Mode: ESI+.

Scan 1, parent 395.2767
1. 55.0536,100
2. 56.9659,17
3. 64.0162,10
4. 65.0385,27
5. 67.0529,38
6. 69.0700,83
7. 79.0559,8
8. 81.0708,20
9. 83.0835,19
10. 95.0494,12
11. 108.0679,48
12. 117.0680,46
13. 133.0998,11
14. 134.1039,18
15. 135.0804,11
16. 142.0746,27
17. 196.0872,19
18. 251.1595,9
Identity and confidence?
Fragments with one fitting formula: 135.0804 C9H11O+, 95.0494 C6H7O+, 69.0700 C5H9+, 65.0385 C5H5+. No confident formula. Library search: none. Eluted at 620 s.

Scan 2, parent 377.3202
1. 57.0694,19 = C4H9+
2. 69.0685,87
3. 81.0701,37 = C6H9+
4. 84.0896,18
5. 89.0582,20
6. 93.0688,17
7. 95.0685,9
8. 107.0853,75 = C8H11+
9. 111.1153,14
10. 155.0823,15
11. 157.1012,100 = C12H13+
12. 158.1040,9
13. 159.1172,27 = C12H15+
14. 168.0857,14
15. 169.1011,23 = C13H13+
16. 189.0901,8
17. 209.1295,8
18. 255.2099,9 = C19H27+
Best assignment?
Best ion formula, uncertain: C28H41+. A better scan would help confirm this. Confidence 0.81. Eluted at 623 s.

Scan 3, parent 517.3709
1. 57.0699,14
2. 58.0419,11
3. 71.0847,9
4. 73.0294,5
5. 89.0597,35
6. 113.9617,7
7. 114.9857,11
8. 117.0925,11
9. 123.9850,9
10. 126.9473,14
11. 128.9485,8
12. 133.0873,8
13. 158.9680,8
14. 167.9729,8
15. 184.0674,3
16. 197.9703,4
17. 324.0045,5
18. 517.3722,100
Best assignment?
The ion is C26H54NaO8+. This ion alone may not settle the call. Eluted at 630 s.

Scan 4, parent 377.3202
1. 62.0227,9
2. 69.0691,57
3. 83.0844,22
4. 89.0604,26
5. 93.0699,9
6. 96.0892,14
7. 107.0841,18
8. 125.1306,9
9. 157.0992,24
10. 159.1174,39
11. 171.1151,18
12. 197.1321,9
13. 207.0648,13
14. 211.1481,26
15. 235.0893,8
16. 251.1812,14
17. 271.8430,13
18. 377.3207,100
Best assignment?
The ion is C28H41+. A better scan would help confirm this. Eluted at 623 s.

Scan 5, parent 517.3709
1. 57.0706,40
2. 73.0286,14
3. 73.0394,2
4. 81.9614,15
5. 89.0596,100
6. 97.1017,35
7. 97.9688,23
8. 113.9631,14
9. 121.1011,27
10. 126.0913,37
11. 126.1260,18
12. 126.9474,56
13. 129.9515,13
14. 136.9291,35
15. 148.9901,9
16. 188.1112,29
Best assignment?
The ion is C26H54NaO8+. This ion alone may not settle the call. Some main peaks are unassigned, so the spectrum may be mixed. Eluted at 631 s.

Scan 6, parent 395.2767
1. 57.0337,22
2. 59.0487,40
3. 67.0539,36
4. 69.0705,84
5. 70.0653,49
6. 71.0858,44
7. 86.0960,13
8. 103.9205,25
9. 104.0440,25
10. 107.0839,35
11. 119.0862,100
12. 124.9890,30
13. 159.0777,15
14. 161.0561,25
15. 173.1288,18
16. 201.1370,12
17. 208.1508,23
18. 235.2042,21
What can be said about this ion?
Fragments with one fitting formula: 173.1288 C8H17N2O2+, 86.0960 C5H12N+, 71.0858 C5H11+, 70.0653 C4H8N+, 67.0539 C5H7+, 59.0487 C3H7O+, 57.0337 C3H5O+. Commonly read as 70.0653 (proline immonium), though other structures fit. No confident formula. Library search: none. Eluted at 622 s.

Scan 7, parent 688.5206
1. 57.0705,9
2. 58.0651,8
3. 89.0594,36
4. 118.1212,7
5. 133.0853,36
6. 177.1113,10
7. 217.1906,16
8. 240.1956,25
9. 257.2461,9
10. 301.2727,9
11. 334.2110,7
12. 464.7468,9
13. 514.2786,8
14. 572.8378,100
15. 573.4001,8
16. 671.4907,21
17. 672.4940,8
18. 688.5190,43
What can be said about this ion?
Best ion formula, uncertain: C34H74NO12+. Eluted at 636 s.

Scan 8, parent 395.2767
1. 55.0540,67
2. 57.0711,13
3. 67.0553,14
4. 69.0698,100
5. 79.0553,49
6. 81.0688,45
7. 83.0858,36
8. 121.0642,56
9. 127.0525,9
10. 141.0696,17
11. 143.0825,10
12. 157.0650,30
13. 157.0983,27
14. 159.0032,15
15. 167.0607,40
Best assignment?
Fragments with one fitting formula: 167.0607 C11H7N2+, 141.0696 C11H9+, 83.0858 C6H11+, 69.0698 C5H9+, 55.0540 C4H7+. No confident formula. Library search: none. Eluted at 619 s.

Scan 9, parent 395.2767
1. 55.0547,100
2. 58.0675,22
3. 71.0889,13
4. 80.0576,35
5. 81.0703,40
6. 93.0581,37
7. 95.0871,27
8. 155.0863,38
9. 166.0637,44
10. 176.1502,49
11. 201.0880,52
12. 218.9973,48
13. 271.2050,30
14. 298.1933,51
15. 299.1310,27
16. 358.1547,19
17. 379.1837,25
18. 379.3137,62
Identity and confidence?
Fragments with one fitting formula: 81.0703 C6H9+, 55.0547 C4H7+. No confident formula. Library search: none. Eluted at 619 s.

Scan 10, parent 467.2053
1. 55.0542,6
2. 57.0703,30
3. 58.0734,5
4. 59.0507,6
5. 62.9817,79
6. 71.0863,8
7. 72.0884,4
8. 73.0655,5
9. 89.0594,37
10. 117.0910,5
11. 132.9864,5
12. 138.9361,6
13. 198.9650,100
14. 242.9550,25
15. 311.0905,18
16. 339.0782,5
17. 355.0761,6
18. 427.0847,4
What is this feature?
Fragments with one fitting formula: 117.0910 C6H13O2+, 89.0594 C4H9O2+, 57.0703 C4H9+, 55.0542 C4H7+. Commonly read as 89.0594 (polyethylene glycol unit), though other structures fit. No confident formula. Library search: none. Eluted at 626 s.

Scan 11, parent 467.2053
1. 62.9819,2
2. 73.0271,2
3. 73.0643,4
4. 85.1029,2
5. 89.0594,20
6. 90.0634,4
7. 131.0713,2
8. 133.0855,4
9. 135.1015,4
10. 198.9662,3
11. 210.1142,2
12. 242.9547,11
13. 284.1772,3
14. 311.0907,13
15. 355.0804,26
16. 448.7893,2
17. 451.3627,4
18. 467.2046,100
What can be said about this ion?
Fragments with one fitting formula: 135.1015 C6H15O3+, 133.0855 C6H13O3+, 89.0594 C4H9O2+. Commonly read as 89.0594 (polyethylene glycol unit), though other structures fit. No confident formula. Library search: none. Eluted at 630 s.

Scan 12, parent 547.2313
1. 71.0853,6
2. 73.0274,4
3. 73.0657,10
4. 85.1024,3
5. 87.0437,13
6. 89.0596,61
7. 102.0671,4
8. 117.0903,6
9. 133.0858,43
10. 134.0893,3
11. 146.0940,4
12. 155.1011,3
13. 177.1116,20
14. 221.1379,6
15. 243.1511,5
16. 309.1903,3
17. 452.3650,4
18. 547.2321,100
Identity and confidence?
Fragments with one fitting formula: 133.0858 C6H13O3+, 89.0596 C4H9O2+, 87.0437 C4H7O2+, 71.0853 C5H11+. Commonly read as 133.0858 (polyethylene glycol unit), 89.0596 (polyethylene glycol unit), though other structures fit. No confident formula. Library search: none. Eluted at 621 s.

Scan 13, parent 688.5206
1. 57.0705,100 = C4H9+
2. 58.0656,79
3. 69.0706,22 = C5H9+
4. 70.0653,35
5. 71.0862,23 = C5H11+
6. 73.0288,12 = C3H5O2+
7. 84.0441,9
8. 86.0977,19
9. 89.0597,63 = C4H9O2+
10. 90.0626,11
11. 96.0441,12
12. 102.0730,13
13. 121.1002,10
14. 133.0900,9
15. 152.1085,12
16. 165.1032,9
17. 267.1683,19
18. 299.0784,12
Annotation?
Best ion formula, uncertain: C34H74NO12+. Confidence 0.58. Eluted at 641 s.

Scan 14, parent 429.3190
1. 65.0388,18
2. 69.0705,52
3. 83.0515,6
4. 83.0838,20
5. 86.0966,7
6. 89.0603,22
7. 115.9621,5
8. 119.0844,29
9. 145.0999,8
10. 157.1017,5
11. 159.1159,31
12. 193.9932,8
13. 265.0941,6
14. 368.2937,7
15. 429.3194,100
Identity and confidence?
Fragments with one fitting formula: 157.1017 C12H13+, 86.0966 C5H12N+, 65.0388 C5H5+. No confident formula. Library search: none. Eluted at 620 s.

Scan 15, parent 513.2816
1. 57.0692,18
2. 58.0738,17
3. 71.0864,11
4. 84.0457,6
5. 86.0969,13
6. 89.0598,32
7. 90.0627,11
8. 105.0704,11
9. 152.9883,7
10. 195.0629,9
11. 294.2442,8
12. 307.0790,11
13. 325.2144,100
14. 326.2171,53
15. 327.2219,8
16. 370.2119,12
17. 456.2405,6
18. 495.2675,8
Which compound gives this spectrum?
Fragments with one fitting formula: 89.0598 C4H9O2+, 86.0969 C5H12N+. Commonly read as 89.0598 (polyethylene glycol unit), though other structures fit. No confident formula. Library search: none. Eluted at 641 s.

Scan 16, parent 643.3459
1. 55.0549,29 = C4H7+
2. 56.0492,39
3. 58.0425,44
4. 72.0804,30
5. 72.0893,30
6. 73.0284,60 = C3H5O2+
7. 73.0658,27 = C4H9O+
8. 82.0731,26
9. 84.0454,25
10. 87.0436,32 = C4H7O2+
11. 89.0597,87
12. 97.0288,46 = C5H5O2+
13. 123.0813,37 = C8H11O+
14. 127.0739,44 = C5H12NaO2+
15. 164.8252,24
16. 233.0685,30
17. 311.1118,69 = C15H19O7+
18. 355.2239,100 = C21H32NaO3+
What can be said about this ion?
Best ion formula, uncertain: C34H52NaO10+. Confidence 0.57. Eluted at 617 s.

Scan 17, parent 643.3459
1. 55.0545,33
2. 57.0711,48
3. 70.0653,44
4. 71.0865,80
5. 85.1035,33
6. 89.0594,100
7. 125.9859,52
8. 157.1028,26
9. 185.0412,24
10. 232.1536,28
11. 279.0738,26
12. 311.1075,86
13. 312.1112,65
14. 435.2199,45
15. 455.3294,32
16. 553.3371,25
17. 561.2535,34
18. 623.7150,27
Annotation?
Fragments with one fitting formula: 89.0594 C4H9O2+, 70.0653 C4H8N+, 55.0545 C4H7+. Commonly read as 89.0594 (polyethylene glycol unit), 70.0653 (proline immonium), though other structures fit. No confident formula. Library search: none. Eluted at 619 s.

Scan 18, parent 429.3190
1. 60.0565,27
2. 83.0491,27 = C5H7O+
3. 89.0593,55
4. 103.0403,25
5. 145.1019,17 = C11H13+
6. 169.0742,28
7. 186.1391,23
8. 197.1303,5
9. 213.1641,12 = C16H21+
10. 239.0885,9
11. 243.1356,35
12. 269.1891,5
13. 283.1577,5
14. 288.1322,7
15. 429.3206,100 = C22H46NaO6+ precursor
Annotation?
[M+Na]+ of C22H46O6; a weak lead is Laureth-5, CCCCCCCCCCCCOCCOCCOCCOCCOCCO or something close to it. This ion alone may not settle the call. Confidence 0.64. Eluted at 621 s.

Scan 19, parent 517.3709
1. 57.0708,5 = C4H9+
2. 71.0852,3 = C5H11+
3. 80.0558,3
4. 85.1005,2 = C6H13+
5. 89.0601,15 = C4H9O2+
6. 133.0855,9 = C6H13O3+
7. 147.0973,2
8. 169.0523,2
9. 177.1121,7 = C8H17O4+
10. 187.9444,3
11. 199.1268,3
12. 239.0718,2
13. 258.2493,2
14. 266.1944,2
15. 297.0969,2
16. 406.0594,3
17. 434.2330,2
18. 517.3707,100 = C26H54NaO8+ precursor
Identity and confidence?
Likely formula C26H54O8 ([M+Na]+, ion C26H54NaO8+). Class: Organooxygen compounds. This ion alone may not settle the call. Confidence 0.87. Eluted at 629 s.

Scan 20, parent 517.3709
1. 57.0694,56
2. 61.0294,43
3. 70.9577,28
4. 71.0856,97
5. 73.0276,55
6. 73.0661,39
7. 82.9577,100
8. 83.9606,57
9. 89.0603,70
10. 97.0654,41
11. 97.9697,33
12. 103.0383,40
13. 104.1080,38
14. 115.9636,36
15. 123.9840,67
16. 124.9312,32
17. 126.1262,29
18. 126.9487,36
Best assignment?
Best ion formula, uncertain: C26H54NaO8+. A better scan would help confirm this. Some main peaks are unassigned, so the spectrum may be mixed. Eluted at 629 s.

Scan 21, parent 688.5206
1. 57.0703,53 = C4H9+
2. 58.0656,42
3. 69.0711,10
4. 70.0654,13
5. 71.0862,31 = C5H11+
6. 73.0661,9
7. 85.1009,30 = C6H13+
8. 86.0969,12
9. 87.0449,25 = C4H7O2+
10. 89.0597,100 = C4H9O2+
11. 90.0638,12
12. 104.0419,11
13. 117.0914,11 = C6H13O2+
14. 133.0858,38 = C6H13O3+
15. 135.0926,9
16. 142.1217,12
17. 184.0736,10
18. 267.1700,11
Identity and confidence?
Best ion formula, uncertain: C34H74NO12+. Class: Organooxygen compounds. Confidence 0.89. Eluted at 641 s.

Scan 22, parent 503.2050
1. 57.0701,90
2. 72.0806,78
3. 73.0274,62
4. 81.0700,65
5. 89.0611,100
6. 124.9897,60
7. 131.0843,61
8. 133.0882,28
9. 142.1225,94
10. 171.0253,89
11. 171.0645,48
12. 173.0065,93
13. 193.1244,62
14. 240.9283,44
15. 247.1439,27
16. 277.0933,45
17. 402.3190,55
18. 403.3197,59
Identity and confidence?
Fragments with one fitting formula: 142.1225 C8H16NO+, 81.0700 C6H9+, 72.0806 C4H10N+, 57.0701 C4H9+. No confident formula. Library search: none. Eluted at 615 s.

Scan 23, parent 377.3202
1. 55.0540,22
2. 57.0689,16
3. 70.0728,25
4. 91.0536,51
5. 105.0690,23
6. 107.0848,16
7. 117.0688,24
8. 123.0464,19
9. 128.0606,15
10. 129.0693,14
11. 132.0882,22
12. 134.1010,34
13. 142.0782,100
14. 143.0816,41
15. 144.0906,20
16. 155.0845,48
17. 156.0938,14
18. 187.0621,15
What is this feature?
The ion is C28H41+. A better scan would help confirm this. Eluted at 623 s.

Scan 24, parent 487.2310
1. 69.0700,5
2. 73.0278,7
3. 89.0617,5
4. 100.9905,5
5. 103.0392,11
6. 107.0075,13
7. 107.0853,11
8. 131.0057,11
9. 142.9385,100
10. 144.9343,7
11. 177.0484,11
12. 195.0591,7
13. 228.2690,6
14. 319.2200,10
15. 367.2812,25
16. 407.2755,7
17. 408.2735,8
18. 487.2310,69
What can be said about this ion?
Fragments with one fitting formula: 107.0853 C8H11+, 103.0392 C4H7O3+, 69.0700 C5H9+. No confident formula. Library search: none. Eluted at 615 s.

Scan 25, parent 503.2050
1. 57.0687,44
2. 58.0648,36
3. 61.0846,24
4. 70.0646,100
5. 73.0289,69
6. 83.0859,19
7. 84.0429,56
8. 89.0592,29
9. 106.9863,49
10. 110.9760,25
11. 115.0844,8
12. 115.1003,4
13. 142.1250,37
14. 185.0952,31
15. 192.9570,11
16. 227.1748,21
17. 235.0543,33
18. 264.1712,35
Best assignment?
Fragments with one fitting formula: 83.0859 C6H11+, 73.0289 C3H5O2+, 58.0648 C3H8N+. No confident formula. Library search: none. Eluted at 615 s.

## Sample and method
Organism: Tolypocladium inflatum
Instrument: 6545 Q-TOF LC/MS
Preparation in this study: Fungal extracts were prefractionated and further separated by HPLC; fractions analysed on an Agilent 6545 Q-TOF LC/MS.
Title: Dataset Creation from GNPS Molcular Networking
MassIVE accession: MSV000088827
